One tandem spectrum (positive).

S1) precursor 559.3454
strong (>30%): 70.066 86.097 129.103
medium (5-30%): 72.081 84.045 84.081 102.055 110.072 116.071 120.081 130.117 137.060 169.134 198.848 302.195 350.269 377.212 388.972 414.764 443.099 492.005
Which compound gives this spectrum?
C25H47N6O8+; most likely C25H46N6O8 as [M+H]+. No structure assigned. This scan alone may not settle the call. Eluted at 171 s.
Assigned peaks: 70.066 C4H8N+; 72.081 C4H10N+; 84.045 C4H6NO+; 84.081 C5H10N+; 86.097 C5H12N+; 102.055 C4H8NO2+; 110.072 C5H8N3+; 116.071 C5H10NO2+; 120.081 C8H10N+; 129.103 C6H13N2O+; 137.060 C8H9O2+; 169.134 C9H17N2O+

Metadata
Species: Homo sapiens
Mass spectrometer: Q Exactive
Study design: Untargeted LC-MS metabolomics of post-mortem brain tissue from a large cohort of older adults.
Material: brain tissue
Data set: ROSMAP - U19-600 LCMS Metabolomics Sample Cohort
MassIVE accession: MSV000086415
